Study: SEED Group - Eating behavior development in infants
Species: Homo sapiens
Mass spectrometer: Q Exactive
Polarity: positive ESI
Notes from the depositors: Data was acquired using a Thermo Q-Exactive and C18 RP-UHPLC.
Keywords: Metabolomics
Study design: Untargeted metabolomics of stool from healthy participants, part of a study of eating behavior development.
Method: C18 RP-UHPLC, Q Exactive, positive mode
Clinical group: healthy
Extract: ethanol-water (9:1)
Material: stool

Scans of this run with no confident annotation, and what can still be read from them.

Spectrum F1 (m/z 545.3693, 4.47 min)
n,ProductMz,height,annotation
1,56.0499,1,
2,60.0560,2,
3,70.0654,8,C4H8N+
4,73.0286,2,C3H5O2+
5,81.0700,1,
6,87.0440,10,C4H7O2+
7,89.0597,26,
8,103.0391,5,C4H7O3+
9,107.0855,2,C8H11+
10,112.0869,4,C5H10N3+
11,115.0868,4,C5H11N2O+
12,116.0704,4,C5H10NO2+
13,121.0752,8,C7H9N2+
14,133.0858,16,
15,133.1006,2,
16,143.1066,51,C8H15O2+
17,144.1104,7,
18,147.1164,5,C11H15+
19,158.0924,12,C6H12N3O2+
20,175.1189,16,C6H15N4O2+
21,177.1122,3,
22,215.1279,3,
23,307.2434,3,C23H31+
24,325.2527,4,C23H33O+
25,335.2357,1,
26,447.3494,1,
27,528.3444,3,C30H46N3O5+
28,545.3701,100,C30H49N4O5+ precursor
Best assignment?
Ion C30H49N4O5+, likely [M+H]+ of C30H48N4O5; structure open. Likely class: Steroids and steroid derivatives. This scan alone may not settle the call.
Candidates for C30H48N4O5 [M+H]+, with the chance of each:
CC(CCC(=O)NC(CCCNC(=N)N)C(=O)O)C1CCC2C3CCC4CC(=O)CCC4(C)C3CC(=O)C12C (in silico), p=10%
none of these, p=90%

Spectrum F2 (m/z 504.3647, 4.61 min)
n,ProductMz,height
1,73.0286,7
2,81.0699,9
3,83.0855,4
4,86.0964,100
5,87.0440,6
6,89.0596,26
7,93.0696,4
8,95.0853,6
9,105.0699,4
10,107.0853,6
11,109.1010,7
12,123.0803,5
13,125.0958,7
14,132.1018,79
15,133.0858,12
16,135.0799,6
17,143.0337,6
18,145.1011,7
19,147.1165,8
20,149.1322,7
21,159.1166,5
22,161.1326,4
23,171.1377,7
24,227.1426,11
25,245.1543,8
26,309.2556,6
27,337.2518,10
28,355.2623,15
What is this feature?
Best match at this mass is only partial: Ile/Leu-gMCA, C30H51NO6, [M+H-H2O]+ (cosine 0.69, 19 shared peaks). Fragments with one fitting formula: 149.1322 C11H17+, 147.1165 C11H15+, 145.1011 C11H13+, 109.1010 C8H13+, 107.0853 C8H11+, 95.0853 C7H11+, 89.0596 C4H9O2+, 87.0440 C4H7O2+, 86.0964 C5H12N+, 81.0699 C6H9+, 73.0286 C3H5O2+. Commonly read as 89.0596 (polyethylene glycol unit), 86.0964 (leucine or isoleucine immonium), though other structures fit.

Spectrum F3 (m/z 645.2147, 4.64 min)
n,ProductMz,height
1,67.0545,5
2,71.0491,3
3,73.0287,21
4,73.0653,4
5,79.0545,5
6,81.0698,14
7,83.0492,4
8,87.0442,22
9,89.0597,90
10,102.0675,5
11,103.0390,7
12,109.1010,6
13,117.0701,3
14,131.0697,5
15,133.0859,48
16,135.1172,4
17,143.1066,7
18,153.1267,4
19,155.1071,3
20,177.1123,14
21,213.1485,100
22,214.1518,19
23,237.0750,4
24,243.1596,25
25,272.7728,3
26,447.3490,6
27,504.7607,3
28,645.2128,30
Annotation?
Tentative formulas, best first: C32H37O14+ 0.24; C30H38NaO14+ 0.13. Fragments with one fitting formula: 109.1010 C8H13+, 103.0390 C4H7O3+, 89.0597 C4H9O2+, 87.0442 C4H7O2+, 81.0698 C6H9+, 79.0545 C6H7+, 73.0287 C3H5O2+, 67.0545 C5H7+. Commonly read as 89.0597 (polyethylene glycol unit), though other structures fit.
